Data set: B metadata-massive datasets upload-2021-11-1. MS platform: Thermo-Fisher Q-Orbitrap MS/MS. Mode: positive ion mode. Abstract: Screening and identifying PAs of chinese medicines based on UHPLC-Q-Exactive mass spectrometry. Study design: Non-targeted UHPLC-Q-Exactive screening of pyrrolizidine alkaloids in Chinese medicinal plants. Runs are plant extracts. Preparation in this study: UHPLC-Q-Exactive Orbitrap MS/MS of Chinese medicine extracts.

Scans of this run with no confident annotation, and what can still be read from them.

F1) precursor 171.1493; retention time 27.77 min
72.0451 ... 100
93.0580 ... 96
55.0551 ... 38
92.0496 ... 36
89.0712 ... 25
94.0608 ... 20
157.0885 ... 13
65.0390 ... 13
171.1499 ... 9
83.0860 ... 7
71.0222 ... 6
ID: Ion C9H19N2O+, likely [M+H]+ of C9H18N2O; structure open.
Peaks:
- 55.0551 = C4H7+
- 65.0390 = C5H5+
- 72.0451 = C3H6NO+ (C6H13N lost)
- 83.0860 = C6H11+ (C3H8N2O lost)
- 89.0712 = C3H9N2O+ (C6H10 lost)
- 92.0496 = C6H6N+ (C3H13NO lost)
- 93.0580 = C6H7N+•
- 171.1499 = precursor
Chance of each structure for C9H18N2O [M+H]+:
- 3-Cyclohexyl-1,1-dimethylurea, CN(C)C(=O)NC1CCCCC1 0.35
- something else 0.65

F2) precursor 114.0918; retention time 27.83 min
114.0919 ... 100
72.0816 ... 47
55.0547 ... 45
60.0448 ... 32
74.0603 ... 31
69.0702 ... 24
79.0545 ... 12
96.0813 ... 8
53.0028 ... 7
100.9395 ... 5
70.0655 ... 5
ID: [M+H]+ of C6H11NO; best candidate, uncertain: Caprolactam, OC1=NCCCCC1.
Peaks:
- 53.0028 = C3HO+ (C3H11N lost)
- 55.0547 = C4H7+ (C2H5NO lost)
- 60.0448 = C2H6NO+ (C4H6 lost)
- 69.0702 = C5H9+ (CH3NO lost)
- 70.0655 = C4H8N+ (C2H4O lost)
- 72.0816 = C4H10N+ (C2H2O lost)
- 74.0603 = C3H8NO+ (C3H4 lost)
- 79.0545 = C6H7+ (H2O + NH3 lost)
- 96.0813 = C6H10N+ (H2O lost)
- 114.0919 = precursor
Chance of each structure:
- Caprolactam, OC1=NCCCCC1 as [M+H]+ 0.50
- beta-Homovaline, CC(C)C(N)CC(=O)O as [M+H-H2O]+ 0.05
- something else 0.45

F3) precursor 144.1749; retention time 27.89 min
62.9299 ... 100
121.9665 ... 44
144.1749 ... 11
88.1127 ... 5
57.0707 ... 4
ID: Ion formula probably C9H22N+. Some main peaks are unassigned, so the spectrum may be mixed.

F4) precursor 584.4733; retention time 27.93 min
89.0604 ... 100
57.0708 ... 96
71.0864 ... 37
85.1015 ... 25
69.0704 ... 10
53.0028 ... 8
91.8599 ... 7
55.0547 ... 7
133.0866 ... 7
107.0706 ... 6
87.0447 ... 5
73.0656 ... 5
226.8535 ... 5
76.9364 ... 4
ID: [M+NH4]+ of C30H62O9; a weak lead is CCCCCCCCCCCCCCOCCOCCOCCOCCOCCOCCOCCOCCO or something close to it. Likely class: Organooxygen compounds.
Peaks:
- 53.0028 = C3HO+
- 55.0547 = C4H7+
- 57.0708 = C4H9+
- 69.0704 = C5H9+
- 71.0864 = C5H11+
- 73.0656 = C4H9O+
- 85.1015 = C6H13+
- 87.0447 = C4H7O2+
- 89.0604 = C4H9O2+
- 107.0706 = C4H11O3+
- 133.0866 = C6H13O3+
Chance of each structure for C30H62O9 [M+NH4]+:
- CCCCCCCCCCCCCCOCCOCCOCCOCCOCCOCCOCCOCCO 0.58
- something else 0.42

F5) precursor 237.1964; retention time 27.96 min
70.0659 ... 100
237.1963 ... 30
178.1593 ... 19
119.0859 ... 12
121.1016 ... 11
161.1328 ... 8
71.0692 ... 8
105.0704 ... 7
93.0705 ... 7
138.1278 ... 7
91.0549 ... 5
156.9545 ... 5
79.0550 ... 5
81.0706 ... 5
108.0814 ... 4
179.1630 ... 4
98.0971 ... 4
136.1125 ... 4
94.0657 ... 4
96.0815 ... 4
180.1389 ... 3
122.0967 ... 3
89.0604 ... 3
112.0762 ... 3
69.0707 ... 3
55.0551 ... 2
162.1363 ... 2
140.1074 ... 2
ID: Ion C14H25N2O+, likely [M+H]+ of C14H24N2O; structure open.
Peaks:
- 70.0659 = C4H8N+
- 79.0550 = C6H7+
- 81.0706 = C6H9+
- 91.0549 = C7H7+
- 93.0705 = C7H9+
- 98.0971 = C6H12N+
- 105.0704 = C8H9+
- 108.0814 = C7H10N+
- 119.0859 = C9H11+
- 121.1016 = C9H13+
- 136.1125 = C9H14N+
- 138.1278 = C9H16N+ (C5H9NO lost)
- 161.1328 = C12H17+ (C2H8N2O lost)
- 178.1593 = C12H20N+ (C2H5NO lost)
- 237.1963 = precursor

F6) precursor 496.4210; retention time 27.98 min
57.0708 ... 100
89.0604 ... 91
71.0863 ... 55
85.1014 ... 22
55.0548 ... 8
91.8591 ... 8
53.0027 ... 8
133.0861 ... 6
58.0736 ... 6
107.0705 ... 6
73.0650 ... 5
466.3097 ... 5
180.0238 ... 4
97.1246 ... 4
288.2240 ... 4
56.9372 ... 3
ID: [M+NH4]+ of C26H54O7; a weak lead is 3,6,9,12,15,18-Hexaoxadotriacontan-1-ol, CCCCCCCCCCCCCCOCCOCCOCCOCCOCCOCCO or something close to it. Likely class: Organooxygen compounds.
Peaks:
- 53.0027 = C3HO+
- 55.0548 = C4H7+
- 57.0708 = C4H9+
- 71.0863 = C5H11+
- 73.0650 = C4H9O+
- 85.1014 = C6H13+
- 107.0705 = C4H11O3+
Chance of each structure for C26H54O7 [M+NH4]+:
- 3,6,9,12,15,18-Hexaoxadotriacontan-1-ol, CCCCCCCCCCCCCCOCCOCCOCCOCCOCCOCCO 0.55
- something else 0.45

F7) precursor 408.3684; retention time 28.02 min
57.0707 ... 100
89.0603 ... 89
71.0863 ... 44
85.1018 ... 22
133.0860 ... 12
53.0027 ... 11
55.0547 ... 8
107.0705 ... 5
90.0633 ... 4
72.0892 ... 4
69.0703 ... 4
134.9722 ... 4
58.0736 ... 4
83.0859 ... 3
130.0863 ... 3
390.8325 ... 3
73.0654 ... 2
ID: [M+NH4]+ of C22H46O5; a weak lead is 2-[2-[2-(2-tetradecoxyethoxy)ethoxy]ethoxy]ethanol, CCCCCCCCCCCCCCOCCOCCOCCOCCO or something close to it. Likely class: Organooxygen compounds.
Peaks:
- 53.0027 = C3HO+
- 55.0547 = C4H7+
- 57.0707 = C4H9+
- 71.0863 = C5H11+
- 85.1018 = C6H13+
- 107.0705 = C4H11O3+
Chance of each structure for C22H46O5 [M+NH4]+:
- 2-[2-[2-(2-tetradecoxyethoxy)ethoxy]ethoxy]ethanol, CCCCCCCCCCCCCCOCCOCCOCCOCCO 0.56
- something else 0.44

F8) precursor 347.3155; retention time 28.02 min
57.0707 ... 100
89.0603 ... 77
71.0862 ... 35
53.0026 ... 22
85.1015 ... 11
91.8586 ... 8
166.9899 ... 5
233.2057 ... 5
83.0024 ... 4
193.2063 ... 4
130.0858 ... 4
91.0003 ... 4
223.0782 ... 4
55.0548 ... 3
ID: [M+H]+ of C20H42O4; a weak lead is 2-[2-(2-tetradecoxyethoxy)ethoxy]ethanol, CCCCCCCCCCCCCCOCCOCCOCCO or something close to it. Likely class: Organooxygen compounds.
Peaks:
- 53.0026 = C3HO+
- 57.0707 = C4H9+
- 71.0862 = C5H11+
- 85.1015 = C6H13+
Chance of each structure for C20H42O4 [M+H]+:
- 2-[2-(2-tetradecoxyethoxy)ethoxy]ethanol, CCCCCCCCCCCCCCOCCOCCOCCO 0.65
- something else 0.35

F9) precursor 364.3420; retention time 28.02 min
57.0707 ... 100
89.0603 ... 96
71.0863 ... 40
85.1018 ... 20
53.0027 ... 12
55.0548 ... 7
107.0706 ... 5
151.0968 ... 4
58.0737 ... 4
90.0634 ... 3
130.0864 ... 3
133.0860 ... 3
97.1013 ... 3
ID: [M+NH4]+ of C20H42O4; a weak lead is 2-[2-(2-tetradecoxyethoxy)ethoxy]ethanol, CCCCCCCCCCCCCCOCCOCCOCCO or something close to it. Likely class: Organooxygen compounds.
Peaks:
- 53.0027 = C3HO+
- 55.0548 = C4H7+
- 57.0707 = C4H9+
- 71.0863 = C5H11+
- 85.1018 = C6H13+
- 107.0706 = C4H11O3+
Chance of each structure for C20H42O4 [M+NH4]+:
- 2-[2-(2-tetradecoxyethoxy)ethoxy]ethanol, CCCCCCCCCCCCCCOCCOCCOCCO 0.65
- something else 0.35

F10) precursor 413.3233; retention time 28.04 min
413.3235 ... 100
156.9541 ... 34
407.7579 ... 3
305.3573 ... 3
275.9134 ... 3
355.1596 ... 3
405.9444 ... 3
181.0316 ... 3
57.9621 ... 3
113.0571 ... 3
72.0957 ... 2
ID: The ion is C22H46NaO5+. Another ion of the same compound would help confirm this.

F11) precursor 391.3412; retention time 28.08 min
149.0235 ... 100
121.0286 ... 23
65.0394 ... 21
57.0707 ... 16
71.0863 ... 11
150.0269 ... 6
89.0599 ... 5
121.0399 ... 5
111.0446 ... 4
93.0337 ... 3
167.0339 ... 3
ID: Ion formula probably C22H47O5+.

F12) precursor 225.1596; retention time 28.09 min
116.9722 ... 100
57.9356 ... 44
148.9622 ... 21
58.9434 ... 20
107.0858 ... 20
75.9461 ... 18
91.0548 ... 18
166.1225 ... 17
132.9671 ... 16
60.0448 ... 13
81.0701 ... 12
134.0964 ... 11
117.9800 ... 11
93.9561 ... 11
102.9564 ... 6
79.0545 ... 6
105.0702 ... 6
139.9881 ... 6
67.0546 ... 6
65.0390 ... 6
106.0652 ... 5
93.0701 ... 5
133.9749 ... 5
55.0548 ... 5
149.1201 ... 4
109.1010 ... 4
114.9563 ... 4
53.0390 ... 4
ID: Mass differences fit C3H9NO2 to 134.0964. Small ions: 134.0964 C9H12N+, 107.0858 C8H11+, 106.0652 C7H8N+, 105.0702 C8H9+, 93.0701 C7H9+, 91.0548 C7H7+, 81.0701 C6H9+, 79.0545 C6H7+, 67.0546 C5H7+, 65.0390 C5H5+, 60.0448 C2H6NO+. Often a marker: 91.0548 (benzyl or tropylium); isomers are possible. Formula: undetermined. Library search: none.

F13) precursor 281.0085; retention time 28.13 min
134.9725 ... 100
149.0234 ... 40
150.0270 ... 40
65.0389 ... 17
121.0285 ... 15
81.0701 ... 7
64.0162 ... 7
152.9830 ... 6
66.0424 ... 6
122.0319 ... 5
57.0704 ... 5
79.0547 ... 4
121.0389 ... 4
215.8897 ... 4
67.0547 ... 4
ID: Small ions: 65.0389 C5H5+. Formula: undetermined. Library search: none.

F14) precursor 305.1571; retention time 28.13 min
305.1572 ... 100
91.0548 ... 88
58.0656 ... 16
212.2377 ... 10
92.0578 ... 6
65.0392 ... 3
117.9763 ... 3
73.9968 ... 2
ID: Small ions: 91.0548 C7H7+, 58.0656 C3H8N+. Often a marker: 91.0548 (benzyl or tropylium); isomers are possible. Formula: undetermined. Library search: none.

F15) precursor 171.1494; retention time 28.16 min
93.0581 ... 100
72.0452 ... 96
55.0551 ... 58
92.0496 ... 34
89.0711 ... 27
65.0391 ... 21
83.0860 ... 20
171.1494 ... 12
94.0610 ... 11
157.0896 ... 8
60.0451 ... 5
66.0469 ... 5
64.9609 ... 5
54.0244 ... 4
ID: Ion C9H19N2O+, likely [M+H]+ of C9H18N2O; structure open.
Peaks:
- 55.0551 = C4H7+
- 60.0451 = C2H6NO+
- 65.0391 = C5H5+
- 72.0452 = C3H6NO+ (C6H13N lost)
- 83.0860 = C6H11+ (C3H8N2O lost)
- 89.0711 = C3H9N2O+ (C6H10 lost)
- 92.0496 = C6H6N+ (C3H13NO lost)
- 93.0581 = C6H7N+•
- 171.1494 = precursor
Chance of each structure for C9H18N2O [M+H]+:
- 3-Cyclohexyl-1,1-dimethylurea, CN(C)C(=O)NC1CCCCC1 0.35
- something else 0.65

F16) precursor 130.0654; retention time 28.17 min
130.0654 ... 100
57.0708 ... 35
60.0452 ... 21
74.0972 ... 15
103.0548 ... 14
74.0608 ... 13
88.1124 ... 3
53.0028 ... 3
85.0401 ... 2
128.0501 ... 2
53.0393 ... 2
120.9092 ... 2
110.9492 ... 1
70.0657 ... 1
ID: Mass differences fit HCN to 103.0548. Small ions: 128.0501 C9H6N+, 103.0548 C8H7+. Formula: undetermined. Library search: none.

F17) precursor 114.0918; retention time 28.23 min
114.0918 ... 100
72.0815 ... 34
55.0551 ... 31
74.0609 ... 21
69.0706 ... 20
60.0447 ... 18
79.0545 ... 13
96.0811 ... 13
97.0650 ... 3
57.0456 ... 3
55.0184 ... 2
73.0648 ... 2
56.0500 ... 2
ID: [M+H]+ of C6H11NO; best candidate, uncertain: Caprolactam, OC1=NCCCCC1.
Peaks:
- 55.0184 = C3H3O+ (C3H9N lost)
- 55.0551 = C4H7+ (C2H5NO lost)
- 56.0500 = C3H6N+ (C3H6O lost)
- 60.0447 = C2H6NO+ (C4H6 lost)
- 69.0706 = C5H9+ (CH3NO lost)
- 72.0815 = C4H10N+ (C2H2O lost)
- 73.0648 = C4H9O+ (C2H3N lost)
- 74.0609 = C3H8NO+ (C3H4 lost)
- 79.0545 = C6H7+ (H2O + NH3 lost)
- 96.0811 = C6H10N+ (H2O lost)
- 97.0650 = C6H9O+ (NH3 lost)
- 114.0918 = precursor
Chance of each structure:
- Caprolactam, OC1=NCCCCC1 as [M+H]+ 0.50
- beta-Homovaline, CC(C)C(N)CC(=O)O as [M+H-H2O]+ 0.05
- something else 0.45

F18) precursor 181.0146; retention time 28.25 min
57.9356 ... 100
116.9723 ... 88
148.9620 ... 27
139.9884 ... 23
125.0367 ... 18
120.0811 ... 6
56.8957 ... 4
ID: Reads as inorganic or metal-containing ion.

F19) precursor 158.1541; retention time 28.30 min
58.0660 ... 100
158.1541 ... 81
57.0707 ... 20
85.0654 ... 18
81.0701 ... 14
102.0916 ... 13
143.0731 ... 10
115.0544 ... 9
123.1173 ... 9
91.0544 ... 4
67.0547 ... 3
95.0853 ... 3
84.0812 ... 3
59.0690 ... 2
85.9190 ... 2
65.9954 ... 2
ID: [M+H]+ of C9H19NO, probably 2,2,6,6-Tetramethyl-4-piperidinol, CC1(C)CC(O)CC(C)(C)N1.
Peaks:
- 57.0707 = C4H9+
- 58.0660 = C3H8N+
- 81.0701 = C6H9+ (C3H11NO lost)
- 85.0654 = C5H9O+ (C4H11N lost)
- 102.0916 = C5H12NO+ (C4H8 lost)
- 123.1173 = C9H15+ (H2O + NH3 lost)
- 158.1541 = precursor
Chance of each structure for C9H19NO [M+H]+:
- 2,2,6,6-Tetramethyl-4-piperidinol, CC1(C)CC(O)CC(C)(C)N1 0.75
- something else 0.25
